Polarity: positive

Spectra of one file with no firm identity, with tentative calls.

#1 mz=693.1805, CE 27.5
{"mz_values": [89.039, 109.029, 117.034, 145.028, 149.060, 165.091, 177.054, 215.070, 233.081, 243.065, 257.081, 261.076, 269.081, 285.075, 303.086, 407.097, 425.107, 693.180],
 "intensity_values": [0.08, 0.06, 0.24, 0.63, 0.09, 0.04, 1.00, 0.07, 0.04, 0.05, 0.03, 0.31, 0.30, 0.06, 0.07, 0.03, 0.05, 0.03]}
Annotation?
Fragments: 269.081 C16H13O4+, 261.076 C14H13O5+, 177.054 C10H9O3+, 145.028 C9H5O2+. Ion C35H33O15+, likely [M+H]+ of C35H32O15; structure open.

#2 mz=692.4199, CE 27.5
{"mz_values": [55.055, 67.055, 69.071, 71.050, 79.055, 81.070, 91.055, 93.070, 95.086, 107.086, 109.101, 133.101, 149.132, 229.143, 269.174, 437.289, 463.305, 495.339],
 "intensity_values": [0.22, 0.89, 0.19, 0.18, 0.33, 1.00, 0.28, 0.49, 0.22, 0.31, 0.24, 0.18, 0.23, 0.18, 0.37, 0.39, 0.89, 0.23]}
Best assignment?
Fragments: 437.289 C25H41O6+, 269.174 C15H25O4+, 93.070 C7H9+, 81.070 C6H9+, 79.055 C6H7+, 67.055 C5H7+. Best ion formula, uncertain: C34H62NO13+.

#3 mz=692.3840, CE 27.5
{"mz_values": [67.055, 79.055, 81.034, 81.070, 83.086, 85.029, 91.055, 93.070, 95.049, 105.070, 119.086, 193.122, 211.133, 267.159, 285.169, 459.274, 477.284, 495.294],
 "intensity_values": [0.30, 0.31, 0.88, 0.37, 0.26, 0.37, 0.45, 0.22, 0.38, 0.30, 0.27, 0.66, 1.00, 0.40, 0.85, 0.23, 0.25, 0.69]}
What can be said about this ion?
Assigned ions: 285.169 C15H25O5+, 211.133 C12H19O3+, 81.034 C5H5O+. Tentatively the lipid MGDG 24:4;O4 (C33H54O14, [M+NH4]+).

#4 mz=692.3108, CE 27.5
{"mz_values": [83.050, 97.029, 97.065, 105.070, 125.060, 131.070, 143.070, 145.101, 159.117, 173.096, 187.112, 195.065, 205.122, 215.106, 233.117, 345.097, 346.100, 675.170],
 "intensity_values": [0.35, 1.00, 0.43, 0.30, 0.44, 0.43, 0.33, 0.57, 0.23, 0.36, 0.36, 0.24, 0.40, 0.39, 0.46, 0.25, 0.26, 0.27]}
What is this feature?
Fragments: 145.101 C11H13+, 97.029 C5H5O2+. Ion C31H50NO16+, likely [M+NH4]+ of C31H46O16; structure open.

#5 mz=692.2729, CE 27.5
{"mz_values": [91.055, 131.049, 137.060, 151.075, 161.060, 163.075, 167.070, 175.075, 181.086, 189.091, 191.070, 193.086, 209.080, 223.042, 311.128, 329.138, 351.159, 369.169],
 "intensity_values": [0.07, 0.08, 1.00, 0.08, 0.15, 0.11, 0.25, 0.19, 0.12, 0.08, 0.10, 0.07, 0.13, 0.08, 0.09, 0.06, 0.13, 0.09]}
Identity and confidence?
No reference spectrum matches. Tentative formulas, best first: C30H46NO17+ 0.39. Small ions: 91.055 C7H7+.

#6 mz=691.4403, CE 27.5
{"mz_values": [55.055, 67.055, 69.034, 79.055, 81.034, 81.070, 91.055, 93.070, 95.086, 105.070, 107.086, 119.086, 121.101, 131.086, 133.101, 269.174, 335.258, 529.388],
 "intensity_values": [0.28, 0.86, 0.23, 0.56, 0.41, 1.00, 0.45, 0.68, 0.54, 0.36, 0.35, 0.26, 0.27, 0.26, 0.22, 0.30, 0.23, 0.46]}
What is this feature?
Fragments: 81.070 C6H9+, 67.055 C5H7+. Best ion formula, uncertain: C39H63O10+.

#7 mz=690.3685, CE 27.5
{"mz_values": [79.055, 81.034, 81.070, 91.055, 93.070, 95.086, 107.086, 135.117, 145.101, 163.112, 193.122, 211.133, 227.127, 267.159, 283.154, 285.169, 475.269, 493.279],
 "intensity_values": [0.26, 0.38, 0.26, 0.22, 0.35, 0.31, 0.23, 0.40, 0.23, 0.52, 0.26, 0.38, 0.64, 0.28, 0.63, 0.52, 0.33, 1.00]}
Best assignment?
Main product ions: 493.279 C27H41O8+, 227.127 C12H19O4+. Tentatively the lipid MGDG 24:5;O4 (C33H52O14, [M+NH4]+).

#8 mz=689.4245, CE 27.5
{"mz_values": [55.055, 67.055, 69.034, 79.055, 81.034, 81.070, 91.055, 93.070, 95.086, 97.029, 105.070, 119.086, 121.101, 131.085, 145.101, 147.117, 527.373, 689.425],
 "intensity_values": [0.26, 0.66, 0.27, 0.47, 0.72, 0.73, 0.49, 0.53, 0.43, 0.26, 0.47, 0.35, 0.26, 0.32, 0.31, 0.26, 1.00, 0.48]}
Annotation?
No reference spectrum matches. Tentative formulas, best first: C39H61O10+ 0.54. The first would be C39H60O10 as [M+H]+. Under C39H61O10+: main product ions: 527.373 C33H51O5+, 81.070 C6H9+, 81.034 C5H5O+, 67.055 C5H7+. Neutral losses: C6H10O5 to 527.373.

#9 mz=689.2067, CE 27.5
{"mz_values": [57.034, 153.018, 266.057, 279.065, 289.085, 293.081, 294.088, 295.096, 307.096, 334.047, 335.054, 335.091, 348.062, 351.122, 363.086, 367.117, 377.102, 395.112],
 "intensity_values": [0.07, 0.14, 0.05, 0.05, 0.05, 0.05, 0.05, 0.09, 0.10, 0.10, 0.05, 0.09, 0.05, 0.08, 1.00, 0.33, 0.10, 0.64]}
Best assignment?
Fragment formulas: 395.112 C22H19O7+, 367.117 C21H19O6+, 363.086 C21H15O6+, 153.018 C7H5O4+. Ion C33H37O16+, likely [M+H]+ of C33H36O16; structure open.

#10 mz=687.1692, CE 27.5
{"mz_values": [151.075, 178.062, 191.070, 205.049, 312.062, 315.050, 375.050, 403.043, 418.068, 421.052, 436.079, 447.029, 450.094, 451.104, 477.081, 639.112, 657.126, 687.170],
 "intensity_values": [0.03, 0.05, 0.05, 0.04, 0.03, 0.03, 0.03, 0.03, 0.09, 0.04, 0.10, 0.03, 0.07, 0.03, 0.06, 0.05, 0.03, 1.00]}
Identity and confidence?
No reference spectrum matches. Tentative formulas, best first: C28H35N2O16S+ 0.75. Under C28H35N2O16S+: fragments: 639.112 C26H27N2O15S+, 421.052 C17H13N2O11+, 403.043 C14H15N2O10S+, 205.049 C11H9O4+, 191.070 C11H11O3+, 151.075 C9H11O2+.

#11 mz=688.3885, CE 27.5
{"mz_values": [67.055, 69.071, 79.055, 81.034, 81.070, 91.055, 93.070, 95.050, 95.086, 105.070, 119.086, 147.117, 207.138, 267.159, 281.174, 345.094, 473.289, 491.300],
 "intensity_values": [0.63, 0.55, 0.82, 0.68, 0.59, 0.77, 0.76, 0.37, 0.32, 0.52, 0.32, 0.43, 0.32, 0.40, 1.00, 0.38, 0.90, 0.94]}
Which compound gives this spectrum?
Main product ions: 491.300 C28H43O7+, 281.174 C16H25O4+, 79.055 C6H7+. Ion C34H58NO13+, likely [M+NH4]+ of C34H54O13; structure open.

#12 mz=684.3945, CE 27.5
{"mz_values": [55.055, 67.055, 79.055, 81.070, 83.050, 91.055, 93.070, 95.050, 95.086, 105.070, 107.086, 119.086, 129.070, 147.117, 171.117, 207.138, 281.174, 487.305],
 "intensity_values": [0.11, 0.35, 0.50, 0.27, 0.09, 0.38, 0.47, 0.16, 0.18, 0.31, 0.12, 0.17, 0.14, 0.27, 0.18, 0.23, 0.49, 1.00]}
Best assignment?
Assigned ions: 487.305 C29H43O6+, 281.174 C16H25O4+, 79.055 C6H7+. Ion C35H58NO12+, likely [M+NH4]+ of C35H54O12; structure open.

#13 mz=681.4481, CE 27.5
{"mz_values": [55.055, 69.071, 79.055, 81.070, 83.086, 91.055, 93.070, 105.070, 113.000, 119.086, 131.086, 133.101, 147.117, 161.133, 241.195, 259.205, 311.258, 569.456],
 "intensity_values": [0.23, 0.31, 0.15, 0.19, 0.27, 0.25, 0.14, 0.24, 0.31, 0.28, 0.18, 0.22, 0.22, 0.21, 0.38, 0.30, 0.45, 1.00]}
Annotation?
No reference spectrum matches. Tentative formulas, best first: C38H66O8P+ 0.64. The first would be C38H65O8P as [M+H]+. Under C38H66O8P+: main product ions: 569.456 C37H61O4+, 311.258 C19H35O3+.

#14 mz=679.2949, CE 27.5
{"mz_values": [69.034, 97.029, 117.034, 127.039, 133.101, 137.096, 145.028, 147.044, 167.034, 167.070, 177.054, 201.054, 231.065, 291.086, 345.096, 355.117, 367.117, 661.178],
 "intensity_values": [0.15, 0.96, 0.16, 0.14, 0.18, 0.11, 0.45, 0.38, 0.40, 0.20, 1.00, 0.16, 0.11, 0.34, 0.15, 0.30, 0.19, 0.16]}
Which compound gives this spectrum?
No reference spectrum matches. Tentative formulas, best first: C34H47O14+ 0.66. The first would be C34H46O14 as [M+H]+. Under C34H47O14+: fragment formulas: 291.086 C15H15O6+, 177.054 C10H9O3+, 167.034 C8H7O4+, 147.044 C9H7O2+, 145.028 C9H5O2+, 97.029 C5H5O2+.

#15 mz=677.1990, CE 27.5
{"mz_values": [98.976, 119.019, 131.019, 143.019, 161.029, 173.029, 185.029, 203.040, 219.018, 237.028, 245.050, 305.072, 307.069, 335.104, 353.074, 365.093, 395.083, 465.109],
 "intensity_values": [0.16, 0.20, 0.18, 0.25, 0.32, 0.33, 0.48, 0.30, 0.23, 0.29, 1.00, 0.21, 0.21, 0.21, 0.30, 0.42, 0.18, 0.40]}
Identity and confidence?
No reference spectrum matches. Formula: undetermined.
